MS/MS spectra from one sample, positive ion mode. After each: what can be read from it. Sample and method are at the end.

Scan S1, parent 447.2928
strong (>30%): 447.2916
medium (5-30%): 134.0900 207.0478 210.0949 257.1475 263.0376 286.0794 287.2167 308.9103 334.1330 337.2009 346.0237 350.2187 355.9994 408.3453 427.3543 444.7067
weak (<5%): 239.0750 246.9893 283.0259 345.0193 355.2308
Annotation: Ion formula probably C21H44NaO8+. Another ion of the same compound would help confirm this. Retention 4.2 min.

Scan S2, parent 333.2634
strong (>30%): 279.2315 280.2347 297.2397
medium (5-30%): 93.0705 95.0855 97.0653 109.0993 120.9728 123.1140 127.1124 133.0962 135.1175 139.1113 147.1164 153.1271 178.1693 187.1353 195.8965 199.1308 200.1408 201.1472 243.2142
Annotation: C18H37O5+; most likely C18H36O5 as [M+H]+. No structure assigned. Estimated probability 0.81. Retention 4.9 min.
Annotated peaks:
93.0705 C7H9+
95.0855 C7H11+
97.0653 C6H9O+
127.1124 C8H15O+
135.1175 C10H15+
139.1113 C9H15O+
147.1164 C11H15+
153.1271 C10H17O+
201.1472 C11H21O3+
279.2315 C18H31O2+ (loss of 3 H2O)

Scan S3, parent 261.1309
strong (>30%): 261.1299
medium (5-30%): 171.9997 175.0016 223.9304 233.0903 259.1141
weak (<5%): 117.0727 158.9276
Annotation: Ion formula probably C10H22NaO6+. Another ion of the same compound would help confirm this. Retention 2.4 min.

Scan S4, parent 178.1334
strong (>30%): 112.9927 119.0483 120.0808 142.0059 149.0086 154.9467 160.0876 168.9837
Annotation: Ion formula probably C10H16N3+. Retention 4.6 min.

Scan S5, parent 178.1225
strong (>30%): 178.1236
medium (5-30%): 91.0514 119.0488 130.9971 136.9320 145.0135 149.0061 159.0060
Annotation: Composition C11H16NO+; not identified further. Retention 4.1 min.

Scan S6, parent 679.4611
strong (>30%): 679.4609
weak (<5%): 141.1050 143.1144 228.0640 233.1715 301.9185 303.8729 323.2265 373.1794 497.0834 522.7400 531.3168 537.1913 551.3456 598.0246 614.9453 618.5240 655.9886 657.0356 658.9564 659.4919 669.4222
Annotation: Ion formula probably C33H68NaO12+. Another ion of the same compound would help confirm this. Retention 5.4 min.

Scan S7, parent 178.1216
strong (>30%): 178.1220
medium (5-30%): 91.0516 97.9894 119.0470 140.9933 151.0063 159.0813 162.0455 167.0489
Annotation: Composition C11H16NO+; not identified further. This scan alone may not settle the call. Retention 5.4 min.

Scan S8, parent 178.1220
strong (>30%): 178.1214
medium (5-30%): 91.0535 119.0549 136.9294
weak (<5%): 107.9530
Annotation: Ion formula probably C11H16NO+. This scan alone may not settle the call. Retention 4.5 min.

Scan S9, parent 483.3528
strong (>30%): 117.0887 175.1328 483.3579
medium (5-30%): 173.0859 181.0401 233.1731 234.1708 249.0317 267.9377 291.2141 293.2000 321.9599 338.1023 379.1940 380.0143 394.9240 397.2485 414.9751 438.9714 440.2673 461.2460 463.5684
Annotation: Composition C24H51O9+; not identified further. Much of the strong signal is not assigned to this ion. Retention 4.6 min.

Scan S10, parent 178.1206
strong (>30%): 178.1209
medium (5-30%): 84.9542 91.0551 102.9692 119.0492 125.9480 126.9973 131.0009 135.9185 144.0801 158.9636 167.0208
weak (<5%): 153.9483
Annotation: Ion formula probably C9H17NNaO+. This scan alone may not settle the call. Retention 1.9 min.

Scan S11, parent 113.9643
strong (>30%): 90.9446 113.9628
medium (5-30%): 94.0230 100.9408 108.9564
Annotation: Likely iron adduct ion: FeC2H4NO+. Estimated probability 0.96. Retention 3.3 min.

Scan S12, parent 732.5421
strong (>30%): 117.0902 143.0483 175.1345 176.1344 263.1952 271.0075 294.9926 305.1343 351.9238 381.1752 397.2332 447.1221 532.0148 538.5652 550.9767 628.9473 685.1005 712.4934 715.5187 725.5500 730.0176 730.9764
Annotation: Ion formula probably C36H78NO13+. This scan alone may not settle the call. Retention 5.7 min.

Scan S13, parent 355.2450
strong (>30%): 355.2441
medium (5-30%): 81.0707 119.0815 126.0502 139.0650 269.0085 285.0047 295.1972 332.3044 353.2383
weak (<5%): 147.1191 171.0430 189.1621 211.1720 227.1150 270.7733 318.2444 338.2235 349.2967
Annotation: Ion formula probably C18H36NaO5+. Another ion of the same compound would help confirm this. Retention 5.0 min.

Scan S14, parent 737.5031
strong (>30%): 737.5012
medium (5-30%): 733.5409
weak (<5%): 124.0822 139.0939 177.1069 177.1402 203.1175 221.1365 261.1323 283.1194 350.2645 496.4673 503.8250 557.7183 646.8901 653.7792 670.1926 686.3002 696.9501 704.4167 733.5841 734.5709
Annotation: Ion formula probably C36H74NaO13+. Another ion of the same compound would help confirm this. Retention 5.7 min.

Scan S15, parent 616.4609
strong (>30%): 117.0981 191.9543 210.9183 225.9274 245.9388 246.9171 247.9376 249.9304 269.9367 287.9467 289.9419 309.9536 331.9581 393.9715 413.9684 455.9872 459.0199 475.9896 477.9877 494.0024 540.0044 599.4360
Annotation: Ion formula probably C30H66NO11+. This scan alone may not settle the call. Much of the strong signal is not assigned to this ion. Retention 5.2 min.

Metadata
Instrument: maXis
Study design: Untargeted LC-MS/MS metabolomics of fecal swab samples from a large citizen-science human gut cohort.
Run type: blank
Dataset: AmericanGut3K dataset
Tags: Fecal
